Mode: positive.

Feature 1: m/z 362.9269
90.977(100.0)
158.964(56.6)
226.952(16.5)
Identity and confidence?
Likely salt cluster ion: C5H5O10Na6+. It comes off at 732 s.

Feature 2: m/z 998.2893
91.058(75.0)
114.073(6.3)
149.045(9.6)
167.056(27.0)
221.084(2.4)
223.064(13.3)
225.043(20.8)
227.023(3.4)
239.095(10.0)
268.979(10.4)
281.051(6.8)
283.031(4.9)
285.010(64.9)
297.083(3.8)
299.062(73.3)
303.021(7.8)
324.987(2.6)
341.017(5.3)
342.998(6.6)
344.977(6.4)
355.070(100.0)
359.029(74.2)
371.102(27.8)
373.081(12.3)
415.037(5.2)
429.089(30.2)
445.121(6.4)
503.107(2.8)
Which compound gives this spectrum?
Reads as siloxane background ion. It comes off at 733 s.

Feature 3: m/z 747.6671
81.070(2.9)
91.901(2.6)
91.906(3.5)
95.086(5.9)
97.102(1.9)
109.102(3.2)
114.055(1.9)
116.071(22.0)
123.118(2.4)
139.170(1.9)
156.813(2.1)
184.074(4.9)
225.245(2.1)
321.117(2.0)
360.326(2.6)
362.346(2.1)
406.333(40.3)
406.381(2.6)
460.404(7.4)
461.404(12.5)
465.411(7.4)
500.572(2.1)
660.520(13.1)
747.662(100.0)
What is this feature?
Fragments with one fitting formula: 123.118 C9H15+, 116.071 C5H10NO2+, 109.102 C8H13+, 95.086 C7H11+, 81.070 C6H9+. It comes off at 738 s.

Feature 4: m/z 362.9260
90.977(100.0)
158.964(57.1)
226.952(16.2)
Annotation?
Likely salt cluster ion: C5H5O10Na6+. It comes off at 741 s.

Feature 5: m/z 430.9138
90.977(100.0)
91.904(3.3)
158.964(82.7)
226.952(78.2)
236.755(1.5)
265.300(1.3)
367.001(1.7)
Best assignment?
Reads as inorganic or metal-containing ion. It comes off at 751 s.

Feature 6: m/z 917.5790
91.906(5.0)
446.247(5.3)
465.229(22.0)
476.261(5.0) <C33H34NO2+>
477.265(8.9)
479.242(8.9)
480.252(8.7)
491.209(10.6)
501.232(4.5)
503.245(100.0)
519.239(4.5)
520.249(6.4)
521.255(32.4)
535.272(4.2)
547.235(29.6) <C33H31N4O4+>
551.264(7.4) <C33H35N4O4+>
552.274(34.9)
565.245(55.9) <C33H33N4O5+>
579.262(64.6) <C34H35N4O5+>
580.267(11.1)
606.247(20.9) <C37H36NO7+>
607.159(4.4)
607.256(46.3) <C35H35N4O6+>
639.281(62.2) <C36H39N4O7+>
799.554(7.1)
858.560(8.2)
885.554(69.7) <C55H73N4O6+ (loss of CH4O)>
917.576(38.4) <C56H77N4O7+ (precursor)>
Which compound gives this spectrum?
Ion formula probably C56H77N4O7+. It comes off at 767 s.
Ranked candidates for C56H76N4O7 [M+H]+: C=Cc1c(C)c2cc3nc(c4c5nc(cc6[nH]c(cc1[nH]2)c(C)c6CC)C(C)=C5C(=O)OC4(OC)C(=O)OC)C(CCC(=O)OCC=C(C)CCCC(C)CCCC(C)CCCC(C)C)C3C, p=0.27; C=Cc1c2[nH]c(c1C)C=C1N=C(C(=C(O)C(=O)OC)C3=NC(=CC4=NC(=C2)C(C)=C4CC)C(C)=C3C(=O)OC)C(CCC(=O)OCC=C(C)CCCC(C)CCCC(C)CCCC(C)C)C1C, p=0.04; other, p=0.69

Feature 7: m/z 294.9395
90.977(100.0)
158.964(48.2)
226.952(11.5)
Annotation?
Reads as inorganic or metal-containing ion. It comes off at 769 s.

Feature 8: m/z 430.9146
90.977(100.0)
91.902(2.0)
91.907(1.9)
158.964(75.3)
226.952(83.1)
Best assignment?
Likely salt cluster ion: C6H6O12Na7+. It comes off at 774 s.

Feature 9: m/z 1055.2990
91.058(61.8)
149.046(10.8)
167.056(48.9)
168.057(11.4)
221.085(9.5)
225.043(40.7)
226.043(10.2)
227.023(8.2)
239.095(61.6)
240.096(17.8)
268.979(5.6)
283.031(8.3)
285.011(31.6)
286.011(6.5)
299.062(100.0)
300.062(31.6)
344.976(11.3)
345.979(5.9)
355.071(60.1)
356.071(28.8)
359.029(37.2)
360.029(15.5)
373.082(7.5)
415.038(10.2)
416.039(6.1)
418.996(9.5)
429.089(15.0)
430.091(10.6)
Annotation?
Reads as siloxane background ion. It comes off at 777 s.

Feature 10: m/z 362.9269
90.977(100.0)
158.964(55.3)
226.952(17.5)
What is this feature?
Reads as inorganic or metal-containing ion. It comes off at 777 s.

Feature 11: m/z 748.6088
81.070(3.0)
83.086(1.6)
95.086(2.3)
97.101(1.9)
113.060(2.5)
116.071(6.4) <C5H10NO2+>
123.117(1.5)
189.091(100.0) <C12H13O2+>
203.879(1.7)
272.932(1.5)
295.161(1.4)
378.069(1.7)
389.768(1.6)
406.331(4.8)
407.334(5.5)
461.410(2.2)
463.909(1.7)
602.912(2.1)
620.923(2.0)
661.537(27.0)
674.577(5.8) <C42H76NO5+ (loss of CH7NaO2)>
Annotation?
Ion formula probably C43H83NNaO7+. It comes off at 779 s.

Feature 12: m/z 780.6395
81.070(1.7)
83.086(2.0)
84.081(1.6)
95.086(2.2)
97.102(1.4)
100.076(3.6) <C5H10NO+>
104.107(1.3)
109.101(1.4)
118.086(20.8) <C5H12NO2+>
144.102(2.2)
160.097(2.3)
178.108(3.0) <C7H16NO4+>
184.074(1.4)
216.123(2.3)
236.150(14.9) <C10H22NO5+>
237.154(2.8)
238.155(1.4)
252.145(59.8) <C10H22NO6+>
436.378(3.2) <C27H50NO3+>
454.389(6.7) <C27H52NO4+>
484.397(1.4)
496.404(1.6)
498.379(29.7) <C28H52NO6+>
500.392(1.4)
502.411(3.4) <C28H56NO6+>
514.412(3.1) <C29H56NO6+>
516.390(44.7) <C28H54NO7+>
780.640(100.0) <C46H86NO8+ (precursor)>
What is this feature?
Ion formula probably C46H86NO8+. It comes off at 781 s.

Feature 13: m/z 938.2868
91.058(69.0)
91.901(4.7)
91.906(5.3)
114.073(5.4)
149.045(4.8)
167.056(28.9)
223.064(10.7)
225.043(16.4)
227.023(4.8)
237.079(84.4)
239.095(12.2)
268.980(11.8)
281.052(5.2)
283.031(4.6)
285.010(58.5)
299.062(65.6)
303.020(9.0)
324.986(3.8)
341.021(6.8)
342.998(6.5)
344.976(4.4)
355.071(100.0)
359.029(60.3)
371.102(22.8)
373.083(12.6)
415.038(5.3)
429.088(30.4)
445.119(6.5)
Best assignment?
Reads as siloxane background ion. It comes off at 788 s.

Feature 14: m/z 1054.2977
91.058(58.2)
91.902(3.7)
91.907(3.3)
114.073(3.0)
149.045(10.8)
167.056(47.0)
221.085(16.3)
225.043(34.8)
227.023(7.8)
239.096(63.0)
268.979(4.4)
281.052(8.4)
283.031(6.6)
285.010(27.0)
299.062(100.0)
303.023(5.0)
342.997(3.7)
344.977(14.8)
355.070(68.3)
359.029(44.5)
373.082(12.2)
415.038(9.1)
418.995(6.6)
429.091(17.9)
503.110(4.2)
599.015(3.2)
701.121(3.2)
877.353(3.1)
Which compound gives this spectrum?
Reads as siloxane background ion. It comes off at 788 s.

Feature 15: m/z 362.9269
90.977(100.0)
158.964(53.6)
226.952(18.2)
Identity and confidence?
Reads as inorganic or metal-containing ion. It comes off at 789 s.

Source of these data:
MS platform: Q Exactive
This injection: run type: blank
Dataset: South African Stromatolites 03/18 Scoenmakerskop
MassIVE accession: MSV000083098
